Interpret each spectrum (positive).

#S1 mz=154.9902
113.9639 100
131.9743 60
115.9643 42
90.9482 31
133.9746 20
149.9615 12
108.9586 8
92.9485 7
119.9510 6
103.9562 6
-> Reads as inorganic or metal-containing ion. Confidence 0.80. Eluted at 11.0 min.

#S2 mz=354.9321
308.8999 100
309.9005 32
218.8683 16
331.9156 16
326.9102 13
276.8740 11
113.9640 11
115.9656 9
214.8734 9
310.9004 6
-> Reads as inorganic or metal-containing ion. Confidence 0.80. Eluted at 11.0 min.

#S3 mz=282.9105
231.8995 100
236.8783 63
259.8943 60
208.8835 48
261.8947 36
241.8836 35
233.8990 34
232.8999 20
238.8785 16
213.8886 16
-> Reads as inorganic or metal-containing ion. Confidence 0.80. Eluted at 11.0 min.

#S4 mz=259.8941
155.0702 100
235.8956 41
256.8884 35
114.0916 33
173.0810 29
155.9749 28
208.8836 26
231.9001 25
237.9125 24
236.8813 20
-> Reads as inorganic or metal-containing ion. Confidence 0.80. Eluted at 11.0 min.

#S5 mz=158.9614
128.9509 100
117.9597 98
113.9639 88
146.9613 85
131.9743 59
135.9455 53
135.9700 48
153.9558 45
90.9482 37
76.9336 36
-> Reads as inorganic or metal-containing ion. Confidence 0.80. Eluted at 11.0 min.

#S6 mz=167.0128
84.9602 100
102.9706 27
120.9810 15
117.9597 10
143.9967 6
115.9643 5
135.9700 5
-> Reads as inorganic or metal-containing ion. Confidence 0.80. Eluted at 11.0 min.

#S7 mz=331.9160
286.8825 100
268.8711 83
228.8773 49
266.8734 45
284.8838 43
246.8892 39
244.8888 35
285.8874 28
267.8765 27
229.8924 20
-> Reads as inorganic or metal-containing ion. Confidence 0.80. Eluted at 11.0 min.

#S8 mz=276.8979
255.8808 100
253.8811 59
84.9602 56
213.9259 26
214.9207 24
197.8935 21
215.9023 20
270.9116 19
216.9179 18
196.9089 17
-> Reads as inorganic or metal-containing ion. Confidence 0.80. Eluted at 11.0 min.

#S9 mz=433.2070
155.0702 100
433.2065 30 C20H33O10+ precursor
173.0808 22 C8H13O4+
111.0443 16 C6H7O2+
217.1069 16 C10H17O5+
156.0735 10
389.1802 8 C18H29O9+ (loss of C2H4O)
83.0497 7 C5H7O+
127.0754 5 C7H11O2+
-> Tentatively 1,4,7,14,17,20-hexaoxacyclohexacosane-8,13,21,26-tetrone, O=C1CCCCC(=O)OCCOCCOC(=O)CCCCC(=O)OCCOCCO1 (C20H32O10, [M+H]+). Class: Carboxylic acids and derivatives. Confidence 0.67. Eluted at 11.0 min.
Candidates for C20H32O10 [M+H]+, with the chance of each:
- 1,4,7,14,17,20-hexaoxacyclohexacosane-8,13,21,26-tetrone, O=C1CCCCC(=O)OCCOCCOC(=O)CCCCC(=O)OCCOCCO1 (0.67)
- something else (0.33)

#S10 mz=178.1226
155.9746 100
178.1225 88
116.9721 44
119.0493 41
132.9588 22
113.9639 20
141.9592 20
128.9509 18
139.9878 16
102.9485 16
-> Reads as inorganic or metal-containing ion. Confidence 0.80. Eluted at 11.0 min.

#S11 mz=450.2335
155.0702 100
433.2066 81 C20H33O10+ (loss of NH3)
434.2099 25
173.0808 22 C8H13O4+
217.1069 17 C10H17O5+
111.0443 12 C6H7O2+
389.1803 11 C18H29O9+ (loss of C2H7NO)
156.0735 11
83.0497 4 C5H7O+
-> [M+NH4]+ of C20H32O10, probably 1,4,7,14,17,20-hexaoxacyclohexacosane-8,13,21,26-tetrone, O=C1CCCCC(=O)OCCOCCOC(=O)CCCCC(=O)OCCOCCO1. Class: Carboxylic acids and derivatives. Confidence 0.74. Eluted at 11.0 min.
Candidates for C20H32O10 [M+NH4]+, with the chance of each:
- 1,4,7,14,17,20-hexaoxacyclohexacosane-8,13,21,26-tetrone, O=C1CCCCC(=O)OCCOCCOC(=O)CCCCC(=O)OCCOCCO1 (0.74)
- something else (0.26)

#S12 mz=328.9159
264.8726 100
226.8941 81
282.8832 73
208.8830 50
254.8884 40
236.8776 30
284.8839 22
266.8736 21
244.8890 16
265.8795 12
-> Reads as inorganic or metal-containing ion. Confidence 0.80. Eluted at 11.0 min.

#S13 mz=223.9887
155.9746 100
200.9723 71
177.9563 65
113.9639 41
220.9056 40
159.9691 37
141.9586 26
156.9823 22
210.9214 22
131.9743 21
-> Reads as inorganic or metal-containing ion. Confidence 0.80. Eluted at 11.0 min.

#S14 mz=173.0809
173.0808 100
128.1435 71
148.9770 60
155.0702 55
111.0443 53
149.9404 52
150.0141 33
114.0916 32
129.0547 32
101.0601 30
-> Composition C8H13O4+; not identified further. A better scan would help confirm this. Much of the strong signal is not assigned to this ion. Eluted at 11.1 min.

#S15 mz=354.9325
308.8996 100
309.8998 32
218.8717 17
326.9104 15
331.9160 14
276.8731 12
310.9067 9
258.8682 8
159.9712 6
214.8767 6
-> Reads as inorganic or metal-containing ion. Confidence 0.80. Eluted at 11.1 min.

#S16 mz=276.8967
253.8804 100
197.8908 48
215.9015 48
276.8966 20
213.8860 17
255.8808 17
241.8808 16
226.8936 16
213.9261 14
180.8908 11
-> Reads as inorganic or metal-containing ion. Confidence 0.80. Eluted at 11.1 min.

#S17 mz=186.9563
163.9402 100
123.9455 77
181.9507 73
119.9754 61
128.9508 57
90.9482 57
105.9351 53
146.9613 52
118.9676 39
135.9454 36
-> Reads as inorganic or metal-containing ion. Confidence 0.80. Eluted at 11.1 min.

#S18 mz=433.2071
155.0701 100
433.2064 28 C20H33O10+ precursor
173.0807 21 C8H13O4+
111.0443 17 C6H7O2+
217.1068 14 C10H17O5+
156.0735 10
83.0496 7 C5H7O+
389.1800 7 C18H29O9+ (loss of C2H4O)
127.0754 5 C7H11O2+
-> Tentatively 1,4,7,14,17,20-hexaoxacyclohexacosane-8,13,21,26-tetrone, O=C1CCCCC(=O)OCCOCCOC(=O)CCCCC(=O)OCCOCCO1 (C20H32O10, [M+H]+). Class: Carboxylic acids and derivatives. Confidence 0.67. Eluted at 11.1 min.
Candidates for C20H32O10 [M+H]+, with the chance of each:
- 1,4,7,14,17,20-hexaoxacyclohexacosane-8,13,21,26-tetrone, O=C1CCCCC(=O)OCCOCCOC(=O)CCCCC(=O)OCCOCCO1 (0.67)
- something else (0.33)

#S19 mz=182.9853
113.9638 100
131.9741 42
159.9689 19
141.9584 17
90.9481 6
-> Reads as inorganic or metal-containing ion. Confidence 0.80. Eluted at 11.1 min.

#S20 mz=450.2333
155.0702 100
433.2065 70 C20H33O10+ (loss of NH3)
173.0808 21 C8H13O4+
434.2098 21
217.1069 17 C10H17O5+
111.0443 12 C6H7O2+
389.1800 10 C18H29O9+ (loss of C2H7NO)
156.0735 10
83.0496 4 C5H7O+
-> [M+NH4]+ of C20H32O10, probably 1,4,7,14,17,20-hexaoxacyclohexacosane-8,13,21,26-tetrone, O=C1CCCCC(=O)OCCOCCOC(=O)CCCCC(=O)OCCOCCO1. Class: Carboxylic acids and derivatives. Confidence 0.74. Eluted at 11.1 min.
Candidates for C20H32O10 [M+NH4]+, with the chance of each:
- 1,4,7,14,17,20-hexaoxacyclohexacosane-8,13,21,26-tetrone, O=C1CCCCC(=O)OCCOCCOC(=O)CCCCC(=O)OCCOCCO1 (0.74)
- something else (0.26)

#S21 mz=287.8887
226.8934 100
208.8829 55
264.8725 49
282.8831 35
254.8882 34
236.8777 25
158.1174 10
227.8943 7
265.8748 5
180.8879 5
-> Reads as inorganic or metal-containing ion. Confidence 0.80. Eluted at 11.1 min.

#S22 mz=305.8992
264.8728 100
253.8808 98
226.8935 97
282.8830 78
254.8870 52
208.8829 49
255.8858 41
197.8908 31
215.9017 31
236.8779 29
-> Reads as inorganic or metal-containing ion. Confidence 0.80. Eluted at 11.1 min.

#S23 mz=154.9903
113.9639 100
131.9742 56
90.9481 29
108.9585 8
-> Reads as inorganic or metal-containing ion. Confidence 0.80. Eluted at 11.1 min.

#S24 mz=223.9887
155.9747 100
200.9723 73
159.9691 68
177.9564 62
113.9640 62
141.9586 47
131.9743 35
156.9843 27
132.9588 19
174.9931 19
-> Reads as inorganic or metal-containing ion. Confidence 0.80. Eluted at 11.1 min.

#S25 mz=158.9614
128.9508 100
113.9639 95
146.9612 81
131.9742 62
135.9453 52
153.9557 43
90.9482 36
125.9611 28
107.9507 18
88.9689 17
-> Reads as inorganic or metal-containing ion. Confidence 0.80. Eluted at 11.2 min.

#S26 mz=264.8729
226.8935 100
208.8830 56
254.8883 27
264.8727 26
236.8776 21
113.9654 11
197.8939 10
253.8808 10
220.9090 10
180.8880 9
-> Reads as inorganic or metal-containing ion. Confidence 0.80. Eluted at 11.2 min.

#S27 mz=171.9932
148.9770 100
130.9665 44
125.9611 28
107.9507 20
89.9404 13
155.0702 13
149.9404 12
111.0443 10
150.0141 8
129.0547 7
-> Reads as inorganic or metal-containing ion. Confidence 0.80. Eluted at 11.2 min.

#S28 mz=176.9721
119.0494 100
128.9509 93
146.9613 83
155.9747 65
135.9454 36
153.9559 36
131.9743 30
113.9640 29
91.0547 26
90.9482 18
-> Reads as inorganic or metal-containing ion. Confidence 0.80. Eluted at 11.2 min.

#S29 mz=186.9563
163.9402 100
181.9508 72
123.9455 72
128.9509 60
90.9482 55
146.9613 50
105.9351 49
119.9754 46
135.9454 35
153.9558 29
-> Reads as inorganic or metal-containing ion. Confidence 0.80. Eluted at 11.2 min.

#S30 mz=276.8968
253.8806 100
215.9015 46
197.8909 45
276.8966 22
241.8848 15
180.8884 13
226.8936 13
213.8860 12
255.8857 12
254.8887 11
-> Reads as inorganic or metal-containing ion. Confidence 0.80. Eluted at 11.2 min.

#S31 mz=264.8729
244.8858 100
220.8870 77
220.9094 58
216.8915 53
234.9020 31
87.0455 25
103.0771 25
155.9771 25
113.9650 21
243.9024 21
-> Reads as inorganic or metal-containing ion. Confidence 0.80. Eluted at 11.2 min.

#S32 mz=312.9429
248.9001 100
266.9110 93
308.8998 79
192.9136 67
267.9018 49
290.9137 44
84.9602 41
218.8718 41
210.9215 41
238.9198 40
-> Reads as inorganic or metal-containing ion. Confidence 0.80. Eluted at 11.2 min.

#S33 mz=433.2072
155.0702 100
433.2066 30 C20H33O10+ precursor
173.0808 22 C8H13O4+
217.1069 16 C10H17O5+
111.0443 16 C6H7O2+
156.0736 11
389.1804 8 C18H29O9+ (loss of C2H4O)
83.0497 7 C5H7O+
127.0754 5 C7H11O2+
129.0547 4 C6H9O3+
-> Tentatively 1,4,7,14,17,20-hexaoxacyclohexacosane-8,13,21,26-tetrone, O=C1CCCCC(=O)OCCOCCOC(=O)CCCCC(=O)OCCOCCO1 (C20H32O10, [M+H]+). Class: Carboxylic acids and derivatives. Confidence 0.67. Eluted at 11.2 min.
Candidates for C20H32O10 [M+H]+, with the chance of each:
- 1,4,7,14,17,20-hexaoxacyclohexacosane-8,13,21,26-tetrone, O=C1CCCCC(=O)OCCOCCOC(=O)CCCCC(=O)OCCOCCO1 (0.67)
- something else (0.33)

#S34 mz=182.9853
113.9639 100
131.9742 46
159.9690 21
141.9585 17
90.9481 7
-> Reads as inorganic or metal-containing ion. Confidence 0.80. Eluted at 11.2 min.

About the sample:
Organism: Homo sapiens
Mass spectrometer: Q Exactive
Preparation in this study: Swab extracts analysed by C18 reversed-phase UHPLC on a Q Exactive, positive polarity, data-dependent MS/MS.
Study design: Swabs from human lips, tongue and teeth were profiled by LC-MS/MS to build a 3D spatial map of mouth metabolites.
Method: C18 RP-UHPLC, Q Exactive, positive mode
Material: mouth swab
Project: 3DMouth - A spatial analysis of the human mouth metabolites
Tags: Human, Swab, Mouth, Teeth
